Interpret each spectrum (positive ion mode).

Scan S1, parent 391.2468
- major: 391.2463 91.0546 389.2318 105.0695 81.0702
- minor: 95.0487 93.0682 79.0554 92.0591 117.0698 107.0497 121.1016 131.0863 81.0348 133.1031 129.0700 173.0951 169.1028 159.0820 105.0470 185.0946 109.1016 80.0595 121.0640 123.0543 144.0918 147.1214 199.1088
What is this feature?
Likely formula C21H36O5 ([M+Na]+, ion C21H36NaO5+). Another ion of the same compound would help confirm this. (p = 0.80). Eluted at 3.4 min.

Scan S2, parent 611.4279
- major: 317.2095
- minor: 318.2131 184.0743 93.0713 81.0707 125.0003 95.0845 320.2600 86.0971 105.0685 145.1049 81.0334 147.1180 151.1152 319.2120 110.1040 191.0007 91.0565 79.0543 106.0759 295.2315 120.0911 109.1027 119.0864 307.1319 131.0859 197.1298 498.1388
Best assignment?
Tentative composition C36H60NaO6+. (p = 0.55). Eluted at 3.7 min.

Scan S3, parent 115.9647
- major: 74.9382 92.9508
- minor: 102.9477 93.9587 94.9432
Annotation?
Likely nickel adduct ion: NiC2H4NO+. (p = 0.58). Eluted at 3.8 min.

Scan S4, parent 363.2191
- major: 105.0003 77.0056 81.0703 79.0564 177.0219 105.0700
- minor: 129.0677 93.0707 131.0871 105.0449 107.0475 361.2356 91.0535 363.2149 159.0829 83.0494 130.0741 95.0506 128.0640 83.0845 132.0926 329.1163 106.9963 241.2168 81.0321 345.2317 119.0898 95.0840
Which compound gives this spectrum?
Likely formula C18H34O5S ([M+H]+, ion C18H35O5S+). Class: Carboxylic acids and derivatives. A better scan would help confirm this. (p = 0.80). Eluted at 3.6 min.

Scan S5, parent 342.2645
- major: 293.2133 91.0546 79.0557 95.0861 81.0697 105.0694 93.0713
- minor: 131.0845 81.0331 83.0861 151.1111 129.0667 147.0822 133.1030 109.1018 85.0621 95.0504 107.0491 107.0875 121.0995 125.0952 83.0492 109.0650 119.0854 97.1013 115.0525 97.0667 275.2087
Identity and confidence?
Likely formula C19H32O4 ([M+NH4]+, ion C19H36NO4+). (p = 0.90). Eluted at 3.9 min.

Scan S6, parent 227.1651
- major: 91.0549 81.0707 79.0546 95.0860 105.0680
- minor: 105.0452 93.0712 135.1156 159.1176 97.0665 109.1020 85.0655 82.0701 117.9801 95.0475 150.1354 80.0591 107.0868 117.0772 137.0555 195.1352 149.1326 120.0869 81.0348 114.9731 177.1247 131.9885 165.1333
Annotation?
Tentative composition C13H23O3+. (p = 0.85). Eluted at 3.7 min.

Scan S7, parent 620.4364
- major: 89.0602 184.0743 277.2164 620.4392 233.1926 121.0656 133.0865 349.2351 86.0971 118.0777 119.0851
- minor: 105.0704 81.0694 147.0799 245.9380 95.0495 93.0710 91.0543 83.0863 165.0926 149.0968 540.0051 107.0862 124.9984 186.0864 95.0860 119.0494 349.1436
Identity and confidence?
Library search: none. Tentative formulas, best first: C32H62NO10+ (score 0.66, explains 91%). Small ions: 105.0704 C8H9+, 89.0602 C4H9O2+, 86.0971 C5H12N+. Commonly read as 89.0602 (polyethylene glycol unit), though other structures fit. Eluted at 3.6 min.

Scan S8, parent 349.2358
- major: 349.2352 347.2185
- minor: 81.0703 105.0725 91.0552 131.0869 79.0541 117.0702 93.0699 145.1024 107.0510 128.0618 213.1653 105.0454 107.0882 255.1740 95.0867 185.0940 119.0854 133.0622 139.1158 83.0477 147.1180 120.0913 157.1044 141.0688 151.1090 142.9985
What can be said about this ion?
Likely formula C19H34O4 ([M+Na]+, ion C19H34NaO4+). Another ion of the same compound would help confirm this. (p = 0.85). Eluted at 3.6 min.

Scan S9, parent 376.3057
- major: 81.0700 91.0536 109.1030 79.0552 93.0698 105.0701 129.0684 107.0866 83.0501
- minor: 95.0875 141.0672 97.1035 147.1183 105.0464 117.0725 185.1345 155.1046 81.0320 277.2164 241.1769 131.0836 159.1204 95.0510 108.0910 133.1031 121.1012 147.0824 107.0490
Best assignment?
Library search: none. No confident formula. Small ions: 107.0866 C8H11+, 105.0701 C8H9+, 79.0552 C6H7+. Eluted at 3.4 min.

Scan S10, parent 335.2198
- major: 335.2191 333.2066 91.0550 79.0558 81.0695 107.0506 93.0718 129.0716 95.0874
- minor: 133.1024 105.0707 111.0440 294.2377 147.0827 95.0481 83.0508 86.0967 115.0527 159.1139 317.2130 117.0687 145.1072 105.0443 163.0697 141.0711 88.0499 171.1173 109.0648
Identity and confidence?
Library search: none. No confident formula. Small ions: 105.0707 C8H9+, 91.0550 C7H7+, 79.0558 C6H7+. Commonly read as 91.0550 (benzyl or tropylium), though other structures fit. Eluted at 3.4 min.

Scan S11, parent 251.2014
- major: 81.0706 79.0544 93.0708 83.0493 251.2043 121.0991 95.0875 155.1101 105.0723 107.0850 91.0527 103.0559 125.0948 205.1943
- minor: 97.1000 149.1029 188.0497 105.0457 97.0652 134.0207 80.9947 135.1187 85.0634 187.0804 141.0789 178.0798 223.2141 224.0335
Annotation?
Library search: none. No confident formula. Precursor loses CH2O2 to 205.1943. Small ions: 97.1000 C7H13+, 93.0708 C7H9+, 81.0706 C6H9+. Eluted at 3.5 min.

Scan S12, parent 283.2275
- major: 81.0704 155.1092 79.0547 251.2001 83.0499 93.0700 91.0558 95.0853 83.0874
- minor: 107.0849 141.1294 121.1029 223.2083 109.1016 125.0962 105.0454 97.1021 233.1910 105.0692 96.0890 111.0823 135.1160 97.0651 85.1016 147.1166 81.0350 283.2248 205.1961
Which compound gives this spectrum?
Tentative composition C17H31O3+. (p = 0.82). Eluted at 3.9 min.

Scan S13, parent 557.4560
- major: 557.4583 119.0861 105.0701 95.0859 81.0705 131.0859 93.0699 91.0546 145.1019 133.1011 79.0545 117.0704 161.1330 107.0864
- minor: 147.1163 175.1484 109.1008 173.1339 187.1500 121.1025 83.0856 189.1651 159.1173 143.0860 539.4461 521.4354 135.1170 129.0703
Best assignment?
Tentative composition C36H61O4+. (p = 0.70). Eluted at 3.6 min.

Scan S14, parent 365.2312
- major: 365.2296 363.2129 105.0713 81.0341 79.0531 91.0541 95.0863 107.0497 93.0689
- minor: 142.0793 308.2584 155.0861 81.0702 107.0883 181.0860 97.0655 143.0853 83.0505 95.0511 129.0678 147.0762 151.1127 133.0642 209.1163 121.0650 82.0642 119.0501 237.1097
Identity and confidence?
Likely formula C21H32O5 ([M+H]+, ion C21H33O5+). A better scan would help confirm this. (p = 0.73). Eluted at 3.5 min.

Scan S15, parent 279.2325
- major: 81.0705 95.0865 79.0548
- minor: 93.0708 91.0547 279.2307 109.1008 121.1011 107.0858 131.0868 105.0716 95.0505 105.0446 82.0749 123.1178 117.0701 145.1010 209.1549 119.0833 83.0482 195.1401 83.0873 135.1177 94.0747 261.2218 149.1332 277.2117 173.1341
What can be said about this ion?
Probably FA 18:3, C18H30O2, as [M+H]+. (p = 0.81). Eluted at 3.6 min.

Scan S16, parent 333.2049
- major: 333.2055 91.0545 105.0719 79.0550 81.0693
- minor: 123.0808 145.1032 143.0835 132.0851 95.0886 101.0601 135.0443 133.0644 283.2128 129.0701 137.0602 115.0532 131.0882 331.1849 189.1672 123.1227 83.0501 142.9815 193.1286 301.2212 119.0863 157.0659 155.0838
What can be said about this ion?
Likely formula C20H28O4 ([M+H]+, ion C20H29O4+). (p = 0.73). Eluted at 3.5 min.

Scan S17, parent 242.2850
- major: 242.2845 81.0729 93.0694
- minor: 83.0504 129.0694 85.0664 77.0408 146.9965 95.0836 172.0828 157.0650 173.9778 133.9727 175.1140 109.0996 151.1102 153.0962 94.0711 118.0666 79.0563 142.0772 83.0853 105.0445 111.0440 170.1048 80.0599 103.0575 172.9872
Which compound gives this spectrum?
Tentative composition C16H36N+. Much of the strong signal is not assigned to this ion. Eluted at 3.4 min.

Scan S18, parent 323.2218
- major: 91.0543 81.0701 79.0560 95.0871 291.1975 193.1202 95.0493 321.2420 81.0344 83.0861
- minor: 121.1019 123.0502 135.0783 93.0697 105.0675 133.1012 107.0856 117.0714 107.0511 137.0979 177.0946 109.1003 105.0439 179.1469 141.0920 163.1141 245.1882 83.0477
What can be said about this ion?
Tentative composition C19H31O4+. (p = 0.62). Eluted at 3.7 min.

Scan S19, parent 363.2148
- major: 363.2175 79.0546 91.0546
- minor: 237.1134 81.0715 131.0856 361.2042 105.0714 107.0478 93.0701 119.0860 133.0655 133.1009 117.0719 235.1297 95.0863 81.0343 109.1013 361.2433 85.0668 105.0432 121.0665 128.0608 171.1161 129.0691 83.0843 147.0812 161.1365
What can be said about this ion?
Tentative composition C19H32NaO5+. Another ion of the same compound would help confirm this. (p = 0.85). Eluted at 3.5 min.

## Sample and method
Sample origin: Mus musculus
Instrument: maXis
Run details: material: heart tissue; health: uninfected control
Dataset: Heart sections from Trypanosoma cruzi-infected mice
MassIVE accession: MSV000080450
